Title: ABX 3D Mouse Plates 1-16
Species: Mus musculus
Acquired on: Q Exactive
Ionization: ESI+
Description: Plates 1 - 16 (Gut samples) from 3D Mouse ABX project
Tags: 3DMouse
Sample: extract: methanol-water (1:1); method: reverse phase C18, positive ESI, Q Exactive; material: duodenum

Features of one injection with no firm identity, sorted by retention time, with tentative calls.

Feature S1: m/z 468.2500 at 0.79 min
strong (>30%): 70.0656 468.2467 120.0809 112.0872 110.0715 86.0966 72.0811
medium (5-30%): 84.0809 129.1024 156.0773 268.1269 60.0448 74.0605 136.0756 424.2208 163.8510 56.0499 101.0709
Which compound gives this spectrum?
Low-mass fragments fit 136.0756 C8H10NO+, 120.0809 C8H10N+, 112.0872 C5H10N3+, 110.0715 C5H8N3+, 101.0709 C4H9N2O+, 86.0966 C5H12N+, 84.0809 C5H10N+, 74.0605 C3H8NO+, 72.0811 C4H10N+, 70.0656 C4H8N+, 60.0448 C2H6NO+, 56.0499 C3H6N+. Commonly read as 120.0809 (phenylalanine immonium), 110.0715 (histidine immonium), 86.0966 (leucine or isoleucine immonium), though other structures fit. Tentative formulas, best first: C26H34N3O5+ (score 0.22, explains 84%). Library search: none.

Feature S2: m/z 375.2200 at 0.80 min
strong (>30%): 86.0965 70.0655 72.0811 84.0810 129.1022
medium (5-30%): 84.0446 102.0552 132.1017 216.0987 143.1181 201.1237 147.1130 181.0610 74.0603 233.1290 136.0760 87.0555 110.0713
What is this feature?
Low-mass fragments fit 147.1130 C6H15N2O2+, 143.1181 C7H15N2O+, 136.0760 C8H10NO+, 110.0713 C5H8N3+, 102.0552 C4H8NO2+, 87.0555 C3H7N2O+, 86.0965 C5H12N+, 84.0810 C5H10N+, 84.0446 C4H6NO+, 74.0603 C3H8NO+, 72.0811 C4H10N+, 70.0655 C4H8N+. Commonly read as 86.0965 (leucine or isoleucine immonium), 84.0810 (lysine or pipecolate immonium), 84.0446 (glutamate or glutamine fragment), though other structures fit. No confident formula. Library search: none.

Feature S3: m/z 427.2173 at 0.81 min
strong (>30%): 70.0655 [C4H8N+] 129.1026 120.0811 [C8H10N+] 427.2149 [precursor] 86.0967 [C5H12N+] 84.0809 [C5H10N+] 110.0714 [C5H8N3+]
medium (5-30%): 72.0810 [C4H10N+] 383.1906 84.0450 [C4H6NO+] 183.1502 [C10H19N2O+] 102.0549 [C4H8NO2+] 117.9282 57.0794 298.3228 308.2000 186.0947 199.0028
Which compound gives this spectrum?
Ion formula probably C19H31N4O7+. This ion alone may not settle the call. (p = 0.55)

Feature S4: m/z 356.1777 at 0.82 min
strong (>30%): 84.0809 [C5H10N+] 70.0654 [C4H8N+] 86.0966 [C5H12N+] 129.1022 110.0713 [C5H8N3+] 356.1803 [precursor]
medium (5-30%): 156.0769 [C6H10N3O2+] 72.0812 [C4H10N+] 84.0445 [C4H6NO+] 130.0860 [C6H12NO2+] 201.1238 [C9H17N2O3+ (C5H10NNaO3 lost)] 312.1540 [C12H23N3NaO5+ (C2H4O lost)] 199.0696 [C6H12N2NaO4+ (C8H15NO2 lost)] 147.1130 [C6H15N2O2+] 74.0603 [C3H8NO+] 243.0970 [C10H15N2O5+ (C4H12NNaO lost)] 102.0551 [C4H8NO2+] 155.0817 [C7H11N2O2+]
Identity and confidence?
Ion C14H27N3NaO6+, likely [M+Na]+ of C14H27N3O6; structure open. (p = 0.79)

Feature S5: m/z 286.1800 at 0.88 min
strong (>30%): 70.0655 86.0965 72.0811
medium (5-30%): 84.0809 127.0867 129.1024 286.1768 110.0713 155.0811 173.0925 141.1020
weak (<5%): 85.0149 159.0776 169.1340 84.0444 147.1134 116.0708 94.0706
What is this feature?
Tentative formulas, best first: C18H24NO2+ (score 0.72, explains 52%). The first would be C18H23NO2 as [M+H]+. If C18H24NO2+: fragments: 86.0965 C5H12N+, 84.0809 C5H10N+, 72.0811 C4H10N+, 70.0655 C4H8N+. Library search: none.

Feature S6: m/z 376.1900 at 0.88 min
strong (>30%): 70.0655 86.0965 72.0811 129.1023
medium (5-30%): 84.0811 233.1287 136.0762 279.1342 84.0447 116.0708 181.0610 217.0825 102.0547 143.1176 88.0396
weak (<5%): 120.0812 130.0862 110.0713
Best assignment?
Tentative formulas, best first: C16H30N3O5S+ (score 0.54, explains 100%). The first would be C16H29N3O5S as [M+H]+. If C16H30N3O5S+: fragments: 279.1342 C14H19N2O4+, 233.1287 C13H17N2O2+, 217.0825 C8H13N2O5+, 181.0610 C8H9N2O3+, 143.1176 C7H15N2O+, 136.0762 C8H10NO+, 130.0862 C6H12NO2+, 120.0812 C8H10N+, 116.0708 C5H10NO2+, 110.0713 C5H8N3+, 102.0547 C4H8NO2+, 88.0396 C3H6NO2+, 86.0965 C5H12N+, 84.0811 C5H10N+, 84.0447 C4H6NO+, 72.0811 C4H10N+, 70.0655 C4H8N+. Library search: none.

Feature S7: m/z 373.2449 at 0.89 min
strong (>30%): 86.0966 [C5H12N+] 147.0765 [C5H11N2O3+] 84.0810 [C5H10N+] 130.0502 [C5H8NO3+] 72.0811 [C4H10N+]
medium (5-30%): 70.0655 [C4H8N+] 129.1025 199.1801 [C11H23N2O+ (C6H10N2O4 lost)] 120.0808 [C8H10N+] 84.0447 [C4H6NO+] 226.0799 110.0714 [C5H8N3+] 147.1130 [C6H15N2O2+] 130.0862 [C6H12NO2+] 102.0550 [C4H8NO2+] 227.1764 [C12H23N2O2+ (C5H10N2O3 lost)] 260.1606 [C11H22N3O4+ (C6H11NO lost)] 185.1644 [C10H21N2O+ (C7H12N2O4 lost)]
Identity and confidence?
[M+H]+ of C17H32N4O5; a weak lead is Ile-Ile-Gln, CCC(C)C(N)C(=O)NC(C(=O)NC(CCC(N)=O)C(=O)O)C(C)CC or something close to it. (p = 0.52).
Structure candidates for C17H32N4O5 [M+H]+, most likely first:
  Ile-Ile-Gln, CCC(C)C(N)C(=O)NC(C(=O)NC(CCC(N)=O)C(=O)O)C(C)CC, p=16%
  Ile-Leu-Gln, CCC(C)C(N)C(=O)NC(CC(C)C)C(=O)NC(CCC(N)=O)C(=O)O, p=5%
  Leu-Ile-Gln, CCC(C)C(NC(=O)C(N)CC(C)C)C(=O)NC(CCC(N)=O)C(=O)O, p=4%
  Leu-Leu-Gln, CC(C)CC(N)C(=O)NC(CC(C)C)C(=O)NC(CCC(N)=O)C(=O)O, p=4%
  not listed, p=71%

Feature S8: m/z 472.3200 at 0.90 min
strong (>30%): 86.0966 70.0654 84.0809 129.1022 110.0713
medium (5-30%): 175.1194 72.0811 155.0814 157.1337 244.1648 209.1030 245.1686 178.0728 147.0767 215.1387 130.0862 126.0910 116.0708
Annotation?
Low-mass fragments fit 157.1337 C8H17N2O+, 155.0814 C7H11N2O2+, 147.0767 C5H11N2O3+, 130.0862 C6H12NO2+, 116.0708 C5H10NO2+, 110.0713 C5H8N3+, 86.0966 C5H12N+, 84.0809 C5H10N+, 72.0811 C4H10N+, 70.0654 C4H8N+. Commonly read as 110.0713 (histidine immonium), 86.0966 (leucine or isoleucine immonium), 84.0809 (lysine or pipecolate immonium), though other structures fit. No confident formula. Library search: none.

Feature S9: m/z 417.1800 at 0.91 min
strong (>30%): 86.0966 [C5H12N+] 72.0811 [C4H10N+] 129.1023
medium (5-30%): 84.0808 [C5H10N+] 417.1743 70.0655 [C4H8N+] 346.1361 199.1810 [C11H23N2O+] 147.0765 [C5H11N2O3+] 175.1193 [C6H15N4O2+] 199.0690 84.0449 [C4H6NO+] 147.1132 [C6H15N2O2+] 120.0806 [C8H10N+]
weak (<5%): 110.0713 [C5H8N3+] 186.1243 [C8H16N3O2+] 87.1000 130.0499
Annotation?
Ion formula probably C17H29N4O6S+. This ion alone may not settle the call. (p = 0.60)

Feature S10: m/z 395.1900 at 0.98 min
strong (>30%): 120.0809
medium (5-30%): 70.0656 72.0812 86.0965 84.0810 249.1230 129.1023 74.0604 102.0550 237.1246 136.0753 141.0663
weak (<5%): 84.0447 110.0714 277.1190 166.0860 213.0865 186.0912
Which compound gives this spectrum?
Low-mass fragments fit 141.0663 C6H9N2O2+, 120.0809 C8H10N+, 102.0550 C4H8NO2+, 86.0965 C5H12N+, 84.0810 C5H10N+, 74.0604 C3H8NO+, 72.0812 C4H10N+, 70.0656 C4H8N+. Commonly read as 120.0809 (phenylalanine immonium), 70.0656 (proline immonium), though other structures fit. No confident formula. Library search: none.

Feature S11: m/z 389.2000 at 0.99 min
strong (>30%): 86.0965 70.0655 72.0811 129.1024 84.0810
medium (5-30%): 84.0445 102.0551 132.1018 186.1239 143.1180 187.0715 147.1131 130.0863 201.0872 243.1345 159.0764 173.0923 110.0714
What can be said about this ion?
Low-mass fragments fit 173.0923 C7H13N2O3+, 159.0764 C6H11N2O3+, 147.1131 C6H15N2O2+, 143.1180 C7H15N2O+, 132.1018 C6H14NO2+, 130.0863 C6H12NO2+, 110.0714 C5H8N3+, 102.0551 C4H8NO2+, 86.0965 C5H12N+, 84.0810 C5H10N+, 84.0445 C4H6NO+, 72.0811 C4H10N+, 70.0655 C4H8N+. Commonly read as 86.0965 (leucine or isoleucine immonium), 84.0810 (lysine or pipecolate immonium), 84.0445 (glutamate or glutamine fragment), though other structures fit. No confident formula. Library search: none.

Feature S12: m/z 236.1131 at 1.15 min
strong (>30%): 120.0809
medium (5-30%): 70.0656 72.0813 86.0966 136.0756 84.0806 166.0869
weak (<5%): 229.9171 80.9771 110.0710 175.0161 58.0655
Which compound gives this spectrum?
Ion formula C9H18NO6+; adduct and structure open. This scan alone may not settle the call. (p = 0.92)

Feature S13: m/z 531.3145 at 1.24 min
strong (>30%): 86.0966 [C5H12N+] 70.0655 [C4H8N+] 136.0759 [C8H10NO+] 147.0767 [C5H11N2O3+] 72.0811 [C4H10N+]
medium (5-30%): 130.0499 [C5H8NO3+] 218.1147 265.1190 102.0551 [C4H8NO2+] 129.1018 201.0864 [C8H13N2O4+] 183.1134 [C9H15N2O2+] 173.1276 84.0809 [C5H10N+] 183.1496 [C10H19N2O+] 171.1134 [C8H15N2O2+] 296.1970 [C15H26N3O3+] 201.1226
Identity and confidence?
Ion C23H43N6O8+, likely [M+H]+ of C23H42N6O8; structure open. This ion alone may not settle the call. (p = 0.79)

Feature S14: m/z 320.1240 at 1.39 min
strong (>30%): 188.0707 [C11H10NO2+ (C4H8N2O3 lost)]
medium (5-30%): 130.0652 [C9H8N+ (C6H10N2O5 lost)] 205.0974 [C11H13N2O2+ (C4H5NO3 lost)] 86.0966 [C5H12N+] 143.0452 [C5H7N2O3+ (C10H11NO2 lost)] 70.0654 [C4H8N+] 88.0394 [C3H6NO2+] 84.0809 [C5H10N+] 146.0600 [C9H8NO+ (C6H10N2O4 lost)] 72.0811 [C4H10N+] 274.1187 [C14H16N3O3+ (CH2O2 lost)] 120.0809 [C8H10N+] 159.0912 [C10H11N2+ (C5H7NO5 lost)] 302.1131 [C15H16N3O4+ (H2O lost)] 110.0712 [C5H8N3+] 129.1025 243.0768 [C13H11N2O3+ (C2H7NO2 lost)] 189.0737
Which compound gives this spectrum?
Likely aspartyltryptophan, NC(CC(=O)O)C(=O)NC(Cc1c[nH]c2ccccc12)C(=O)O or a close isomer (C15H17N3O5, [M+H]+). Likely class: Carboxylic acids and derivatives. (p = 0.72).
Structure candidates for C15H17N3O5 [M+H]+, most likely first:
  aspartyltryptophan, NC(CC(=O)O)C(=O)NC(Cc1c[nH]c2ccccc12)C(=O)O, p=72%
  NC(CC(=O)NC(Cc1c[nH]c2ccccc12)C(=O)O)C(=O)O, p=3%
  not listed, p=25%

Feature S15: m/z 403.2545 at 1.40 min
strong (>30%): 86.0965 [C5H12N+] 72.0811 [C4H10N+] 70.0654 [C4H8N+]
medium (5-30%): 129.1022 157.1344 [C8H17N2O+] 84.0811 [C5H10N+] 84.0446 [C4H6NO+] 173.0918 [C7H13N2O3+] 74.0604 [C3H8NO+] 173.1288 [C8H17N2O2+] 189.1227 [C8H17N2O3+] 110.0717 [C5H8N3+] 182.0065 115.0868 [C5H11N2O+] 214.1483 185.1283 [C9H17N2O2+] 140.0501 [C10H6N+] 273.2084 [C16H25N4+ (C2H10O6 lost)]
Identity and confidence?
Ion C18H35N4O6+, likely [M+H]+ of C18H34N4O6; structure open. This scan alone may not settle the call. (p = 0.87)
